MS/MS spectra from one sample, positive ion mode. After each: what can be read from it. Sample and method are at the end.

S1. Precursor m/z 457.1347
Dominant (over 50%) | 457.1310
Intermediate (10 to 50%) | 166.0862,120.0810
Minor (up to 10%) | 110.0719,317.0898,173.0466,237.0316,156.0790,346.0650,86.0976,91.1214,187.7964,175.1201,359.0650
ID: By mass alone: 120.0810 C8H10N+, 110.0719 C5H8N3+. Commonly read as 120.0810 (phenylalanine immonium), though other structures fit. RT 35 s.

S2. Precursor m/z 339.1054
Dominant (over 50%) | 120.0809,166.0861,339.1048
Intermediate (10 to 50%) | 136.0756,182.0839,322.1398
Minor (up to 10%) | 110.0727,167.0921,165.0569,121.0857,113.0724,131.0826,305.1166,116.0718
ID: By mass alone: 136.0756 C8H10NO+, 120.0809 C8H10N+. Commonly read as 136.0756 (tyrosine immonium), 120.0809 (phenylalanine immonium), though other structures fit. RT 35 s.

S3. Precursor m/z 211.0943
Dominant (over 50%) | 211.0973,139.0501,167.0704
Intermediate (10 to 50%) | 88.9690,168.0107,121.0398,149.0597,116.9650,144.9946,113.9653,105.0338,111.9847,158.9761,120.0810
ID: By mass alone: 139.0501 C6H7N2O2+, 120.0810 C8H10N+. Commonly read as 120.0810 (phenylalanine immonium), though other structures fit. RT 36 s.

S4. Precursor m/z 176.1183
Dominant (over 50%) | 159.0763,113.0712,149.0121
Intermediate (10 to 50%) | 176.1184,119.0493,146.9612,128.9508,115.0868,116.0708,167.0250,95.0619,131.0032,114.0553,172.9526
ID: Tentative composition C10H14N3+. A better scan would help confirm this. Much of the strong signal is not assigned to this ion. RT 36 s.

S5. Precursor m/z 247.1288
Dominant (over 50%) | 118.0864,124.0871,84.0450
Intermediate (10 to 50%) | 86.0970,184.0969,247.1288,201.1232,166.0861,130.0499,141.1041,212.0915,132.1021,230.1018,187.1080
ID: Ion C10H19N2O5+, likely [M+H]+ of C10H18N2O5; structure open. Class: Carboxylic acids and derivatives. A better scan would help confirm this. RT 37 s.
Possible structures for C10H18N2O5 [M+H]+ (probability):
- gamma-glutamylvaline, CC(C)C(NC(=O)CCC(N)C(=O)O)C(=O)O, p=0.07
- 2-amino-5-[[(1S)-1-carboxybutyl]amino]-5-oxopentanoic acid, CCCC(NC(=O)CCC(N)C(=O)O)C(=O)O, p=0.05
- none of these, p=0.88
Peaks:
- 247.1288 C10H19N2O5+ precursor
- 230.1018 C10H16NO5+ loss of NH3
- 212.0915 C10H14NO4+ loss of H2O + NH3
- 201.1232 C9H17N2O3+ loss of CH2O2
- 187.1080 C8H15N2O3+ loss of C2H4O2
- 184.0969 C9H14NO3+ loss of CH5NO2
- 166.0861 C9H12NO2+ loss of CH7NO3
- 132.1021 C6H14NO2+ loss of C4H5NO3
- 130.0499 C5H8NO3+ loss of C5H11NO2
- 118.0864 C5H12NO2+ loss of C5H7NO3
- 86.0970 C5H12N+ loss of C5H7NO5
- 84.0450 C4H6NO+ loss of C6H13NO4

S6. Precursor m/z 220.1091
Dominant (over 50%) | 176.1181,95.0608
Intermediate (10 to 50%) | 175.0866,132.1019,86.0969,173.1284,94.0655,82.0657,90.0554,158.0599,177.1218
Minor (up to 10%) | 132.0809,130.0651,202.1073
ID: Ion C11H14N3O2+, likely [M+H]+ of C11H13N3O2; structure open. RT 37 s.
Peaks:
- 176.1181 C10H14N3+ loss of CO2
- 175.0866 C10H11N2O+ loss of CH3NO
- 158.0599 C10H8NO+ loss of CH6N2O
- 132.0809 C9H10N+ loss of C2H4N2O2
- 130.0651 C9H8N+ loss of C2H6N2O2
- 95.0608 C5H7N2+ loss of C6H7NO2
- 94.0655 C6H8N+ loss of C5H6N2O2
- 90.0554 C3H8NO2+ loss of C8H6N2
- 82.0657 C5H8N+ loss of C6H6N2O2

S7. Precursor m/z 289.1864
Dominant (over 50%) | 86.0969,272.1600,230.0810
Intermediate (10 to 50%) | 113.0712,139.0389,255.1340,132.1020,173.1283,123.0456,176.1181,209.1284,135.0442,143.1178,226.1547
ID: Tentative composition C12H25N4O4+. RT 37 s.
Peaks:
- 272.1600 C12H22N3O4+ loss of NH3
- 226.1547 C11H20N3O2+ loss of CH5NO2
- 209.1284 C11H17N2O2+ loss of CH8N2O2
- 176.1181 C10H14N3+ loss of C2H11NO4
- 173.1283 C8H17N2O2+ loss of C4H8N2O2
- 143.1178 C7H15N2O+ loss of C5H10N2O3
- 139.0389 C7H7O3+ loss of C5H18N4O
- 135.0442 C8H7O2+ loss of C4H18N4O2
- 132.1020 C6H14NO2+ loss of C6H11N3O2
- 113.0712 C5H9N2O+ loss of C7H16N2O3
- 86.0969 C5H12N+

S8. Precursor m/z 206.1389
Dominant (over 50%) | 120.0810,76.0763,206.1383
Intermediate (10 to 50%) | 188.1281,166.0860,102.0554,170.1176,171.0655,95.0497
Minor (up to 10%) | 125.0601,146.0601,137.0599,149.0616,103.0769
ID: [M+H]+ of C9H19NO4; probably Dexpanthenol, CC(C)(CO)C(O)C(=O)NCCCO or a near isomer. RT 38 s.
Possible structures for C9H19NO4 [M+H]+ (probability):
- Dexpanthenol, CC(C)(CO)C(O)C(=O)NCCCO, p=0.41
- 2,2-dihydroxy-N-(3-hydroxypropyl)-3,3-dimethylbutanamide, CC(C)(C)C(O)(O)C(=O)NCCCO, p=0.06
- 2,4-dihydroxy-2-(3-hydroxypropylamino)-3,3-dimethylbutanal, CC(C)(CO)C(O)(C=O)NCCCO, p=0.04
- none of these, p=0.49
Peaks:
- 206.1383 C9H20NO4+ precursor
- 188.1281 C9H18NO3+ loss of H2O
- 170.1176 C9H16NO2+ loss of 2 H2O
- 125.0601 C7H9O2+ loss of C2H11NO2
- 120.0810 C8H10N+ loss of CH10O4
- 102.0554 C4H8NO2+ loss of C5H12O2
- 95.0497 C6H7O+ loss of C3H13NO3
- 76.0763 C3H10NO+ loss of C6H10O3

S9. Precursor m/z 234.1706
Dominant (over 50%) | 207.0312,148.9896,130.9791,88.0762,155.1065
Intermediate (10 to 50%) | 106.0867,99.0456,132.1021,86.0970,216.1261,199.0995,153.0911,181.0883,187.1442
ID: Tentative composition C11H24NO4+. A better scan would help confirm this. Much of the strong signal is not assigned to this ion. RT 38 s.

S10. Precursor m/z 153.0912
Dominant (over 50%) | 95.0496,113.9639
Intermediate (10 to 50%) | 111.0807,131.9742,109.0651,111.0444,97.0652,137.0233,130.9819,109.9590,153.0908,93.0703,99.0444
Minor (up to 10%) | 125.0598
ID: Ion C9H13O2+, likely [M+H]+ of C9H12O2; structure open. RT 40 s.
Peaks:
- 153.0908 C9H13O2+ precursor
- 125.0598 C7H9O2+ loss of C2H4
- 111.0807 C7H11O+ loss of C2H2O
- 111.0444 C6H7O2+ loss of C3H6
- 109.0651 C7H9O+ loss of C2H4O
- 99.0444 C5H7O2+ loss of C4H6
- 97.0652 C6H9O+ loss of C3H4O
- 95.0496 C6H7O+ loss of C3H6O
- 93.0703 C7H9+ loss of C2H4O2

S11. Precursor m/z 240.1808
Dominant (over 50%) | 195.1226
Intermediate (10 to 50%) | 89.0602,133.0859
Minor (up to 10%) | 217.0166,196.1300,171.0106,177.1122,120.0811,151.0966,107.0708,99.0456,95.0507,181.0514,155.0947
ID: [M+NH4]+ of C10H22O5, probably 3,6,9,12-Tetraoxatetradecan-1-ol, CCOCCOCCOCCOCCO. RT 40 s.
Possible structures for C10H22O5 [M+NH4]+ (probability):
- 3,6,9,12-Tetraoxatetradecan-1-ol, CCOCCOCCOCCOCCO, p=0.70
- none of these, p=0.30
Peaks:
- 195.1226 C8H19O5+ loss of C2H7N
- 177.1122 C8H17O4+ loss of C2H9NO
- 151.0966 C6H15O4+ from *OCCOCCOCCO
- 107.0708 C4H11O3+ from *OCCOCCO
- 89.0602 C4H9O2+ loss of C6H17NO3

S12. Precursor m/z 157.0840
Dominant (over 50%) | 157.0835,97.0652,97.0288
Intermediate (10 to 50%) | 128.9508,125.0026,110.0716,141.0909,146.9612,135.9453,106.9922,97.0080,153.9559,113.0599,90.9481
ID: Tentative composition C6H14NaO3+. This spectrum alone may not be enough to confirm it. Much of the strong signal is not assigned to this ion. RT 42 s.

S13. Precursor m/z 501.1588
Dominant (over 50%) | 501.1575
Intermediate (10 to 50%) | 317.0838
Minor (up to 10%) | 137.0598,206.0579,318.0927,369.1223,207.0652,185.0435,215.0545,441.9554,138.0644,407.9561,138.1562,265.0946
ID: Tentatively COc1cc(OC)c(OC2OC(COC3OCC(O)(CO)C3O)C(O)C(O)C2O)c(OC)c1 or a related isomer (C20H30O13, [M+Na]+). Class: Organooxygen compounds. RT 42 s.
Peaks:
- 501.1575 C20H30NaO13+ precursor
- 317.0838 C11H18NaO9+ loss of C9H12O4
- 215.0545 C9H11O6+
- 207.0652 C11H11O4+
- 206.0579 C11H10O4+•
- 137.0598 C8H9O2+

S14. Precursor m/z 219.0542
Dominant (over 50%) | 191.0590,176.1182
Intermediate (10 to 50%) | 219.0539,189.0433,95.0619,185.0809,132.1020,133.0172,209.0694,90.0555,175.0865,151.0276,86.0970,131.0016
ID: Likely iron adduct ion: FeC5H15N4O2+. A better scan would help confirm this. RT 42 s.

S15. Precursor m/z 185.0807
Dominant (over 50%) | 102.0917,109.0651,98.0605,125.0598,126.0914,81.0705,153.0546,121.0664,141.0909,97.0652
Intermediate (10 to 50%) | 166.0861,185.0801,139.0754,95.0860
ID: Ion C9H13O4+, likely [M+H]+ of C9H12O4; structure open. RT 43 s.
Possible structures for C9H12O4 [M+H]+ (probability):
- Vanylglycol, COc1cc(C(O)CO)ccc1O, p=0.15
- none of these, p=0.85
Peaks:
- 185.0801 C9H13O4+ precursor
- 153.0546 C8H9O3+ loss of CH4O
- 141.0909 C8H13O2+ loss of CO2
- 139.0754 C8H11O2+ loss of CH2O2
- 125.0598 C7H9O2+ loss of C2H4O2
- 109.0651 C7H9O+ loss of C2H4O3
- 97.0652 C6H9O+ loss of C3H4O3
- 95.0860 C7H11+ loss of C2H2O4
- 81.0705 C6H9+ loss of C3H4O4

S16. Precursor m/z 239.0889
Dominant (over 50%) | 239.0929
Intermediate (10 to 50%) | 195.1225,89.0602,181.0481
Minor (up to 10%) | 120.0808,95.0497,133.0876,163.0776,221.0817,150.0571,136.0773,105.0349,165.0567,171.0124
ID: By mass alone: 120.0808 C8H10N+, 95.0497 C6H7O+, 89.0602 C4H9O2+. Commonly read as 120.0808 (phenylalanine immonium), 89.0602 (polyethylene glycol unit), though other structures fit. RT 44 s.

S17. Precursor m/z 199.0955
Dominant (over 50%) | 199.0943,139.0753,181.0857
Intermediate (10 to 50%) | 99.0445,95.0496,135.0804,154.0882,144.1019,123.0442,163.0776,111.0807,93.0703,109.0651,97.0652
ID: Neutral losses: H2O to 181.0857, C2H4O2 to 139.0753, CH2O2 + H2O to 135.0804. By mass alone: 135.0804 C9H11O+, 123.0442 C7H7O2+, 111.0807 C7H11O+, 109.0651 C7H9O+, 99.0445 C5H7O2+, 97.0652 C6H9O+, 95.0496 C6H7O+, 93.0703 C7H9+. RT 44 s.

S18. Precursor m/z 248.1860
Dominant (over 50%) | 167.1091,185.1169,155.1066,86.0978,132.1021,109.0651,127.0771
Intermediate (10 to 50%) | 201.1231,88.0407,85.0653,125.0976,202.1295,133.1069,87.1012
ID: Tentative composition C12H26NO4+. A better scan would help confirm this. RT 46 s.

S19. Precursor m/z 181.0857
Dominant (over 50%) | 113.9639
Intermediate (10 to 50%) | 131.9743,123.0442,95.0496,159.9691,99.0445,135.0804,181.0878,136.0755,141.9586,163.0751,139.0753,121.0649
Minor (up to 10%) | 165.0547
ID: Tentative composition C10H13O3+. Much of the strong signal is not assigned to this ion. RT 47 s.

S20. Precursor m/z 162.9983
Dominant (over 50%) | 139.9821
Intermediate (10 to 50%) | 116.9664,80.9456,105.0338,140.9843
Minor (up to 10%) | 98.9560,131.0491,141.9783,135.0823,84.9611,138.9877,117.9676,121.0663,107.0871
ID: Likely inorganic or metal-containing ion. RT 48 s.

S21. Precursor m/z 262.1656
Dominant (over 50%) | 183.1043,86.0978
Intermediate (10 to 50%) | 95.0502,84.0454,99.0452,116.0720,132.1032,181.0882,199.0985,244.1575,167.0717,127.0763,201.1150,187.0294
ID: Tentative composition C12H24NO5+. A better scan would help confirm this. RT 50 s.

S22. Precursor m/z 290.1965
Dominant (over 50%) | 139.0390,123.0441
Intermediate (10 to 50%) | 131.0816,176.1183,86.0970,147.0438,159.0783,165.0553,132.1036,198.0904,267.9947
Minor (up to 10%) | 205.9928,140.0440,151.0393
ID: By mass alone: 86.0970 C5H12N+. Commonly read as 86.0970 (leucine or isoleucine immonium), though other structures fit. RT 50 s.

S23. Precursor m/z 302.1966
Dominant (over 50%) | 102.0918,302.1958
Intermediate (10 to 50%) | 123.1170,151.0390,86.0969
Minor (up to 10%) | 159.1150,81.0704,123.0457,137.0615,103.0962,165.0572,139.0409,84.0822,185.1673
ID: [M+H]+ of C15H27NO5, probably CC1(C)CC(OC(=O)CCC(=O)O)CC(C)(C)N1CCO. RT 53 s.
Possible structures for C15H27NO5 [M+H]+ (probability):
- CC1(C)CC(OC(=O)CCC(=O)O)CC(C)(C)N1CCO, p=0.71
- none of these, p=0.29
Peaks:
- 302.1958 C15H28NO5+ precursor
- 151.0390 C8H7O3+ loss of C7H21NO2
- 123.1170 C9H15+ loss of C6H13NO5
- 102.0918 C5H12NO+
- 86.0969 C5H12N+
- 81.0704 C6H9+

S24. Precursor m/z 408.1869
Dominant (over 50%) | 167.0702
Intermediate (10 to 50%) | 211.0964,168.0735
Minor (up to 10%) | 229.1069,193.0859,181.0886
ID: Tentatively COc1cc(CC(O)CO)cc(OC)c1OC1OC(CO)C(O)C(O)C1O or a related isomer (C17H26O10, [M+NH4]+). RT 54 s.
Possible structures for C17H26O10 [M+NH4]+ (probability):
- COc1cc(CC(O)CO)cc(OC)c1OC1OC(CO)C(O)C(O)C1O, p=0.53
- Todatriol glucoside, COc1cc(CC(O)COC2OC(CO)C(O)C(O)C2O)cc(O)c1OC, p=0.10
- COc1cc(CC(O)COC2OC(CO)C(O)C(O)C2O)cc(OC)c1O, p=0.06
- none of these, p=0.31
Peaks:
- 229.1069 C11H17O5+ loss of C6H13NO5
- 211.0964 C11H15O4+ loss of C6H15NO6
- 193.0859 C11H13O3+
- 167.0702 C9H11O3+

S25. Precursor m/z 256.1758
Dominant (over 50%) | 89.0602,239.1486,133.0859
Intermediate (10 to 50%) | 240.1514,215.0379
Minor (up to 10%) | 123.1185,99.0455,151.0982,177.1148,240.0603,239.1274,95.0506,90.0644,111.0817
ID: Tentative composition C10H26NO6+. A better scan would help confirm this. RT 55 s.
Possible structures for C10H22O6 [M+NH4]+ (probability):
- pentaethylene glycol, OCCOCCOCCOCCOCCO, p=0.14
- none of these, p=0.86
Peaks:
- 239.1486 C10H23O6+ loss of NH3
- 133.0859 C6H13O3+ loss of C4H13NO3
- 89.0602 C4H9O2+ loss of C6H17NO4

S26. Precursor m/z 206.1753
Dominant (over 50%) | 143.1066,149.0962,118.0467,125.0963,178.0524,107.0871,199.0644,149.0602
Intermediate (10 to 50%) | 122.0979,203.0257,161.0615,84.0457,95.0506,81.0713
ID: Ion C10H24NO3+, likely [M+NH4]+ of C10H20O3; structure open. Much of the strong signal is not assigned to this ion. RT 56 s.

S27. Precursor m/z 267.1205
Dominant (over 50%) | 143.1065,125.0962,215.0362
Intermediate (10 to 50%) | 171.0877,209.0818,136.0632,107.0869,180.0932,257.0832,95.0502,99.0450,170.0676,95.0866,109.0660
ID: By mass alone: 171.0877 C6H11N4O2+, 143.1065 C8H15O2+, 125.0962 C8H13O+. RT 56 s.

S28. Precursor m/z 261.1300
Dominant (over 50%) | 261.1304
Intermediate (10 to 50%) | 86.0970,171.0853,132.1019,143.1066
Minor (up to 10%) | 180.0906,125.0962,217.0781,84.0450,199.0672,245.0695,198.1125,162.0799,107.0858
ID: By mass alone: 125.0962 C8H13O+, 107.0858 C8H11+. RT 58 s.

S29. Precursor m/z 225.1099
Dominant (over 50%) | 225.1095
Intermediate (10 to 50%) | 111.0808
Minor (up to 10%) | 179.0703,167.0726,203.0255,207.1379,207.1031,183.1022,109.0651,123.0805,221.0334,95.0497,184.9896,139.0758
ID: By mass alone: 111.0808 C7H11O+. RT 58 s.

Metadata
Listed for the study as a whole: Homo sapiens, environmental samples
MS platform: Orbitrap (Q-Exactive)
Study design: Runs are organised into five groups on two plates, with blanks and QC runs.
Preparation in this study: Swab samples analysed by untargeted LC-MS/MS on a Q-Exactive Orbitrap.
Material: swab
